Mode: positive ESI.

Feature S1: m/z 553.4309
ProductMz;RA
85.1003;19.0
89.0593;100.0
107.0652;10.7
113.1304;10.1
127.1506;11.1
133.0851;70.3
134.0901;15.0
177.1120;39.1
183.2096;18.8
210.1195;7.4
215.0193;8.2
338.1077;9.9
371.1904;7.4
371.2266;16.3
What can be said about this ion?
Ion formula probably C29H61O9+. A better scan would help confirm this. (p = 0.77). RT 6.3 min.
Peak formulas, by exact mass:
- m/z 371.2266 C16H35O9+ (C13H26 lost)
- m/z 177.1120 C8H17O4+
- m/z 89.0593 C4H9O2+

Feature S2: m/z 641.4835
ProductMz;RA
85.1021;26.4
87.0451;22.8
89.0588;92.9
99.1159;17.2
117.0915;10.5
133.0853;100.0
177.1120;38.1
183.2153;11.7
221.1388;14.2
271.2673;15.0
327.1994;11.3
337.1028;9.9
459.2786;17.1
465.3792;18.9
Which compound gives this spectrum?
Ion formula probably C33H69O11+. A better scan would help confirm this. (p = 0.76). RT 6.3 min.
Peak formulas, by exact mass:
- m/z 465.3792 C25H53O7+ (C8H16O4 lost)
- m/z 459.2786 C20H43O11+ (C13H26 lost)
- m/z 221.1388 C10H21O5+
- m/z 177.1120 C8H17O4+
- m/z 133.0853 C6H13O3+
- m/z 117.0915 C6H13O2+
- m/z 87.0451 C4H7O2+
- m/z 85.1021 C6H13+
Structure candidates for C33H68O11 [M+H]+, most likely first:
- C13-Alcohol-10-ethoxylate, CCCCCCCCCCCCCOCCOCCOCCOCCOCCOCCOCCOCCOCCOCCO (0.10)
- not listed (0.90)

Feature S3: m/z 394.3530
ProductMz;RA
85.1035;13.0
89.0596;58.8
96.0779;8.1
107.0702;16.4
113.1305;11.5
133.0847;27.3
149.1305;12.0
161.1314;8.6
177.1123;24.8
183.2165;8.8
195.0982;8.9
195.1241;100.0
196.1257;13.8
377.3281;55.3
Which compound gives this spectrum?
Ion formula probably C21H48NO5+. RT 6.2 min.

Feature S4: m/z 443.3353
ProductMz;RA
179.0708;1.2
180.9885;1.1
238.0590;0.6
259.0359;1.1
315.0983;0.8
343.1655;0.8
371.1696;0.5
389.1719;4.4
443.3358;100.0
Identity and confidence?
Ion formula C23H48NaO6+; adduct and structure open. Another ion of the same compound would help confirm this. RT 6.2 min.

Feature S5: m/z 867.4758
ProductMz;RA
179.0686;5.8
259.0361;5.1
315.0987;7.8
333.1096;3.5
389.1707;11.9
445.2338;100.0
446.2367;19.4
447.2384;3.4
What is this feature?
Ion formula probably C40H78NaO14P2+. (p = 0.73). RT 6.2 min.
Peak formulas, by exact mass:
- m/z 389.1707 C16H31NaO7P+
- m/z 179.0686 C8H12NaO3+

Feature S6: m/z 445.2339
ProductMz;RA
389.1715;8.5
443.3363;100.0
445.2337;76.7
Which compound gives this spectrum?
Ion formula C20H39NaO7P+; adduct and structure open. Another ion of the same compound would help confirm this. RT 6.2 min.

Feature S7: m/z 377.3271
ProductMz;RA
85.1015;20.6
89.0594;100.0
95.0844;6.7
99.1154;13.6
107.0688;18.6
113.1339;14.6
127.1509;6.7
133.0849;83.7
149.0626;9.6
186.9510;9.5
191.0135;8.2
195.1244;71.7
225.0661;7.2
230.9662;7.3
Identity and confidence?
Ion formula probably C21H45O5+. Another ion of the same compound would help confirm this. RT 6.3 min.

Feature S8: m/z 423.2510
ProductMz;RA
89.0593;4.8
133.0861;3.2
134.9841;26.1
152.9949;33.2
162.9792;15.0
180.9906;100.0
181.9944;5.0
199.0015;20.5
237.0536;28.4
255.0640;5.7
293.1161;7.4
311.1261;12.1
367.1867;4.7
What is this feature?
Likely dibutyl 2-dibutoxyphosphorylbutanedioate, CCCCOC(=O)CC(C(=O)OCCCC)P(=O)(OCCCC)OCCCC (C20H39O7P, [M+H]+). (p = 0.76). RT 6.2 min.
Peak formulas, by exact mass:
- m/z 311.1261 C12H24O7P+ (C8H16 lost)
- m/z 293.1161 C12H22O6P+ (C8H18O lost)
- m/z 255.0640 C8H16O7P+ (C12H24 lost)
- m/z 237.0536 C8H14O6P+ (C12H26O lost)
- m/z 199.0015 C4H8O7P+
- m/z 180.9906 C4H6O6P+
- m/z 162.9792 C4H4O5P+
- m/z 152.9949 C3H6O5P+
- m/z 134.9841 C3H4O4P+
- m/z 89.0593 C4H9O2+
Structure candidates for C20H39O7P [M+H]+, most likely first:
- dibutyl 2-dibutoxyphosphorylbutanedioate, CCCCOC(=O)CC(C(=O)OCCCC)P(=O)(OCCCC)OCCCC (0.76)
- not listed (0.24)

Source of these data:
Species: Homo sapiens
Instrument: maXis
Extract: ethanol extraction
Clinical group: rotavirus vaccine non-responder
Material: stool
Recent antibiotic use: <6 months
Data set: CMI - UVA Fecal Metabolomics 10.11.2018
MassIVE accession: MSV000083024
